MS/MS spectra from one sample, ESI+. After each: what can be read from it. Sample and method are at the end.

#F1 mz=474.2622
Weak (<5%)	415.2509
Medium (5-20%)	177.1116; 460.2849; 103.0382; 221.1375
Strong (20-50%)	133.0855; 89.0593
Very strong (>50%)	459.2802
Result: By mass alone: 103.0382 C4H7O3+, 89.0593 C4H9O2+. No formula scored well. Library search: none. RT = 2.8 min

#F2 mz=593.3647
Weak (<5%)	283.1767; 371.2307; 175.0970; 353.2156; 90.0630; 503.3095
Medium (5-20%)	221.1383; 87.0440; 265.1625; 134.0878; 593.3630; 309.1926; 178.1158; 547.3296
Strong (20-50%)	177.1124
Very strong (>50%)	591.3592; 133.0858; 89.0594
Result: By mass alone: 89.0594 C4H9O2+, 87.0440 C4H7O2+. No formula scored well. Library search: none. RT = 3.0 min

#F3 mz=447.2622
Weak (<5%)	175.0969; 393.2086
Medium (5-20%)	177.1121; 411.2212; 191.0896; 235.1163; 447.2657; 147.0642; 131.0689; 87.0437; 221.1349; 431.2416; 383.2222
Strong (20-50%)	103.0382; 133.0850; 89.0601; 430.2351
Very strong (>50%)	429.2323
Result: By mass alone: 103.0382 C4H7O3+, 89.0601 C4H9O2+, 87.0437 C4H7O2+. No formula scored well. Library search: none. RT = 2.6 min

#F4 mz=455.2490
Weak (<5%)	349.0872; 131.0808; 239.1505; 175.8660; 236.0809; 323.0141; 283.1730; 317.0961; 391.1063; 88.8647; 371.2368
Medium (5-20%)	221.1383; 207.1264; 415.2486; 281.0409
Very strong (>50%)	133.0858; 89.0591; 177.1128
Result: Ion formula probably C20H39O11+. This scan alone may not settle the call. RT = 2.7 min.
Peak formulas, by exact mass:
  89.0591: C4H9O2+
  221.1383: C10H21O5+

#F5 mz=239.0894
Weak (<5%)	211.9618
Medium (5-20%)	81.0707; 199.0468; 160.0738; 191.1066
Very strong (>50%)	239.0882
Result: Ion formula probably C10H16NaO5+. This ion alone may not settle the call. RT = 2.8 min

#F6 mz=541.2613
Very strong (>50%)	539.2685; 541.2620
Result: Ion formula probably C22H46KO12+. This ion alone may not settle the call. RT = 2.8 min

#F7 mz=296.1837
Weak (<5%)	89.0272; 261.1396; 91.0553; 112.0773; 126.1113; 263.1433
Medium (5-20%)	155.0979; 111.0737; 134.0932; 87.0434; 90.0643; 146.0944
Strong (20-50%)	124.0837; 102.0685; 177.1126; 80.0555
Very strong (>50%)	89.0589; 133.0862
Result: Ion formula probably C16H26NO4+. This scan alone may not settle the call. RT = 3.0 min.
Peak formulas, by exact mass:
  87.0434: C4H7O2+

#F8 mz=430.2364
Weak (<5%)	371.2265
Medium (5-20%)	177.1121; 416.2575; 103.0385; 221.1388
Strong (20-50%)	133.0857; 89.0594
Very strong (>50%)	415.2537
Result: By mass alone: 103.0385 C4H7O3+, 89.0594 C4H9O2+. No formula scored well. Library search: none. RT = 2.7 min

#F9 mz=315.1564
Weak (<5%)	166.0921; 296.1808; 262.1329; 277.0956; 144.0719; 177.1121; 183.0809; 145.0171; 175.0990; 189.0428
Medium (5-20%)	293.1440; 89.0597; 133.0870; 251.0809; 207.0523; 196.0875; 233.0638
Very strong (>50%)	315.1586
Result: By mass alone: 89.0597 C4H9O2+. No formula scored well. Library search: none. RT = 3.0 min

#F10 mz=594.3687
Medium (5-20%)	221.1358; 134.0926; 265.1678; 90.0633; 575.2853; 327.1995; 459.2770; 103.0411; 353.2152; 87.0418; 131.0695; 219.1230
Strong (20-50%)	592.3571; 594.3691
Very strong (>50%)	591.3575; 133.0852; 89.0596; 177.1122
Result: Likely formula C25H52O14 ([M+NH4]+, ion C25H56NO14+). Likely class: Organooxygen compounds. RT = 2.9 min.
Peak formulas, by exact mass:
  89.0596: C4H9O2+
  131.0695: C6H11O3+
  219.1230: C10H19O5+
  265.1678: C15H23NO3+•
  327.1995: C14H31O8+
  459.2770: C20H43O11+
  594.3691: precursor
Possible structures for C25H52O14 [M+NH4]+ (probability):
  OCCOCCOCCOCCOCCOCCOCCOCCOCCOCCOCCOCCOCO (in silico): 0.08
  OCCOCCOCCOCCOCCOCCOCCOCCOCCOCCOCCOCC(O)CO (in silico): 0.05
  none of these: 0.87

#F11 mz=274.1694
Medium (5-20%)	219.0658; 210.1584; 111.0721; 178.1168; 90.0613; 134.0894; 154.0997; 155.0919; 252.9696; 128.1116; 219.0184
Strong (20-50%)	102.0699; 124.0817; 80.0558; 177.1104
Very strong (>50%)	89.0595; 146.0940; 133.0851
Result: Precursor loses C6H10O4 to 128.1116. By mass alone: 155.0919 C6H11N4O+. No formula scored well. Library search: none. RT = 2.9 min

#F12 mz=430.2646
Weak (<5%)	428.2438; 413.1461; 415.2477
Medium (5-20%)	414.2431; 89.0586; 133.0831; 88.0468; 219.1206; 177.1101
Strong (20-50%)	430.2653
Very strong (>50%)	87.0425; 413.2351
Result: Ion formula probably C18H40NO10+. This ion alone may not settle the call. RT = 2.9 min

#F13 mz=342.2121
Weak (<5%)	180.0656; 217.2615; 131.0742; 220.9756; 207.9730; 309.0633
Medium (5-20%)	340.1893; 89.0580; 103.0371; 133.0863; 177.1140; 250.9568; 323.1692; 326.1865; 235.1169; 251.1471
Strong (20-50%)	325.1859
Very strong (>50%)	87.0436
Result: Ion formula probably C14H32NO8+. This ion alone may not settle the call. RT = 2.7 min.
Peak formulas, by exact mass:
  87.0436: C4H7O2+
  180.0656: C9H10NO3+
  251.1471: C11H23O6+ (C3H9NO2 lost)
  325.1859: C14H29O8+ (NH3 lost)

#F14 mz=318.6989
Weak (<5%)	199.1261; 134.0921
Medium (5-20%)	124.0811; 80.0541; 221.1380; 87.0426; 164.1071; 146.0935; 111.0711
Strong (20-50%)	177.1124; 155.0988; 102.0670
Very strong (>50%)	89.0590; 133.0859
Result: By mass alone: 89.0590 C4H9O2+. No formula scored well. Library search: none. RT = 3.0 min

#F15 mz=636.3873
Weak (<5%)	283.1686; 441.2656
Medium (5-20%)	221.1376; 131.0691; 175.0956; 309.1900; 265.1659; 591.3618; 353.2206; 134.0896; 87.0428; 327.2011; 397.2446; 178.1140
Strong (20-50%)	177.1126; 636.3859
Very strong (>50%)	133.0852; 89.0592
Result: By mass alone: 89.0592 C4H9O2+, 87.0428 C4H7O2+. No formula scored well. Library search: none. RT = 3.0 min

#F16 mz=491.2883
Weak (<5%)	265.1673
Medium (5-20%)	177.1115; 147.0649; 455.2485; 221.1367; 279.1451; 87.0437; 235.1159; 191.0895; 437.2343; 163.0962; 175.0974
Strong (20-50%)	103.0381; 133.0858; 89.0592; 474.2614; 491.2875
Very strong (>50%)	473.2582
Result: Ion formula probably C28H44O5P+. This spectrum alone may not be enough to confirm it. RT = 2.7 min

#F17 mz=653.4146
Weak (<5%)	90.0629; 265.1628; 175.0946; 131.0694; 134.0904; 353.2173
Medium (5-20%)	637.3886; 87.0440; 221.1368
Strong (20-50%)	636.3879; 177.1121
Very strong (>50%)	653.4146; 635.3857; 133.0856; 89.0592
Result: By mass alone: 89.0592 C4H9O2+, 87.0440 C4H7O2+. No formula scored well. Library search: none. RT = 3.0 min

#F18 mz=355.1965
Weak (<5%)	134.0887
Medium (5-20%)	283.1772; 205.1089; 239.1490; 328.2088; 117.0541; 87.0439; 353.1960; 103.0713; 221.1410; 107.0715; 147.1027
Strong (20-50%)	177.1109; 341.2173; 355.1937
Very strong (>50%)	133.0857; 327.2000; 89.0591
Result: Likely formula C15H30O9 ([M+H]+, ion C15H31O9+). RT = 2.7 min.
Peak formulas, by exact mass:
  87.0439: C4H7O2+
  89.0591: C4H9O2+
  117.0541: C5H9O3+
  239.1490: C10H23O6+
  327.2000: C14H31O8+ (CO lost)
  355.1937: precursor
Possible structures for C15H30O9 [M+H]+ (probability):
  O=COCCOCCOCCOCCOCCOCCOCCO (in silico): 0.19
  none of these: 0.81

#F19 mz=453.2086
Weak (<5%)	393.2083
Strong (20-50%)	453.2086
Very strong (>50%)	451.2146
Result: The ion is C18H38KO10+. This ion alone may not settle the call. Much of the strong signal is not assigned to this ion. RT = 2.6 min

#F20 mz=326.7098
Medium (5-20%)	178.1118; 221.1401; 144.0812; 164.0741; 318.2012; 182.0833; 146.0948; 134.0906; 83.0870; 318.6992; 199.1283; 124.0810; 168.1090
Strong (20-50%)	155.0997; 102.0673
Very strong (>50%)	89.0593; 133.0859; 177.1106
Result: By mass alone: 89.0593 C4H9O2+. No formula scored well. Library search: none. RT = 3.0 min

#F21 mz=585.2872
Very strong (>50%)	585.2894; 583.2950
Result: Ion formula probably C24H50KO13+. This scan alone may not settle the call. RT = 2.9 min

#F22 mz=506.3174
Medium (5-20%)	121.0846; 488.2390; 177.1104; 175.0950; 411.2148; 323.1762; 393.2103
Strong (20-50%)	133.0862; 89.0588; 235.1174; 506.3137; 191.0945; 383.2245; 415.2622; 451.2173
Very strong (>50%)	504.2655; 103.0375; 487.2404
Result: The ion is C21H48NO12+. RT = 2.8 min

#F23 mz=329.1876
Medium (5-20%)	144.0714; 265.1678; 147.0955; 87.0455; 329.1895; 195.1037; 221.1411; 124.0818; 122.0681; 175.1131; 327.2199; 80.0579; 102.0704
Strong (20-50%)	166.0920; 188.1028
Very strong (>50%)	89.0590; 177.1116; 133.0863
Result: Ion formula probably C19H25N2O3+. This scan alone may not settle the call. RT = 3.0 min.
Peak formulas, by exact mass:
  265.1678: C18H21N2+ (CH2O2 + H2O lost)

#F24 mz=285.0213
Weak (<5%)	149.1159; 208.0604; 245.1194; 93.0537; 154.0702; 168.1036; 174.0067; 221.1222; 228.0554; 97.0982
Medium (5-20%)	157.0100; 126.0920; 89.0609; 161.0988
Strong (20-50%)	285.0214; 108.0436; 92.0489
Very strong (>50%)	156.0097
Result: [M+H]+ of C10H9ClN4O2S; probably Sulfachloropyridazine, Nc1ccc(S(=O)(=O)Nc2ccc(Cl)nn2)cc1 or a near isomer. This scan alone may not settle the call. RT = 2.8 min.
Peak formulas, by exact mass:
  92.0489: C6H6N+
  108.0436: C6H6NO+
  156.0097: C4H4N4OS+•
  285.0214: precursor
Possible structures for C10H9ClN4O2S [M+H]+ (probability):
  Sulfaclozine, Nc1ccc(S(=O)(=O)Nc2cncc(Cl)n2)cc1: 0.30
  Sulfachloropyridazine, Nc1ccc(S(=O)(=O)Nc2ccc(Cl)nn2)cc1: 0.23
  sulfachlorpyrazine, Nc1ccc(S(=O)(=O)Nc2cnc(Cl)cn2)cc1: 0.03
  none of these: 0.44

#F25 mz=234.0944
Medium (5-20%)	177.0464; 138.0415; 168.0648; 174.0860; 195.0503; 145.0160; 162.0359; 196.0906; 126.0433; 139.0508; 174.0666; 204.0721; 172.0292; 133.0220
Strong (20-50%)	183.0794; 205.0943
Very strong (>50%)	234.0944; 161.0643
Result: By mass alone: 174.0860 C6H12N3O3+. No formula scored well. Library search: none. RT = 2.6 min

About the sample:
Organism or sample type: Homo sapiens
MS platform: maXis
Study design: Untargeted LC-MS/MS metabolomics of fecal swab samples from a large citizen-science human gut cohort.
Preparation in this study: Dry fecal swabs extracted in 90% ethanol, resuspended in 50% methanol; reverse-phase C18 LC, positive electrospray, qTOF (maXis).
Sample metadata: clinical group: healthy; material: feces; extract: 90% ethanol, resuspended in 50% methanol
Project: AmericanGut3K dataset
